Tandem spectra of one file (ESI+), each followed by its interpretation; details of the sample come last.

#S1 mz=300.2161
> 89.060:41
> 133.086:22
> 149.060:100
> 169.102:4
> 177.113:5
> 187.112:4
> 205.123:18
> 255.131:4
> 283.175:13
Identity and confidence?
Tentative composition C16H30NO4+. A better scan would help confirm this. Elutes at 3.4 min.
Peaks: 205.123: C13H17O2+ (loss of C3H13NO2) | 169.102: C13H13+ | 149.060: C9H9O2+

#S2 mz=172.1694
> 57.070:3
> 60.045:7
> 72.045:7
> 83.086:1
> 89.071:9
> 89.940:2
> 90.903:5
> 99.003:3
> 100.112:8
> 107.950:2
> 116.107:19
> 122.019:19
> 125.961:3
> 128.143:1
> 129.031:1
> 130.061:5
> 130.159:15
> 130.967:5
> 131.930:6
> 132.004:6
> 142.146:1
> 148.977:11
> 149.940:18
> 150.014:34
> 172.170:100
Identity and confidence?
C10H22NO+; most likely C10H21NO as [M+H]+. No structure assigned. Elutes at 3.4 min.

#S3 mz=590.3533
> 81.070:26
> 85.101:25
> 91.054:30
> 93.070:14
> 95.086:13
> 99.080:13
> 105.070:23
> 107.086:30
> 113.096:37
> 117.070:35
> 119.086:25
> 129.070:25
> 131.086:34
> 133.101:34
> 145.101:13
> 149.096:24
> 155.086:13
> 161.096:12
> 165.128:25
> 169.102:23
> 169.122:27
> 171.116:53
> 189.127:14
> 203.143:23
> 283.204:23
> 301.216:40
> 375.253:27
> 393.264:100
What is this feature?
C29H52NO11+; most likely C29H48O11 as [M+NH4]+. No structure assigned. Elutes at 3.4 min.
Peaks: 393.264: C23H37O5+ | 301.216: C20H29O2+ | 283.204: C20H27O+ | 203.143: C14H19O+ | 189.127: C13H17O+ | 171.116: C13H15+ | 169.122: C10H17O2+ | 169.102: C13H13+ | 165.128: C11H17O+ | 161.096: C11H13O+ | 155.086: C12H11+ | 149.096: C10H13O+ | 145.101: C11H13+ | 133.101: C10H13+ | 131.086: C10H11+ | 129.070: C10H9+ | 119.086: C9H11+ | 117.070: C9H9+ | 113.096: C7H13O+ | 107.086: C8H11+ | 105.070: C8H9+ | 99.080: C6H11O+ | 95.086: C7H11+ | 93.070: C7H9+ | 91.054: C7H7+ | 85.101: C6H13+ | 81.070: C6H9+

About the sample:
Source given for the study: environmental samples
Instrument: Q Exactive
Preparation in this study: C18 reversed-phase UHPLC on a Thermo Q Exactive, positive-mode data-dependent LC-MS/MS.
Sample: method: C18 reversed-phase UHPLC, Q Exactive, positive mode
Project: EMP 500 Metabolomics
Accession: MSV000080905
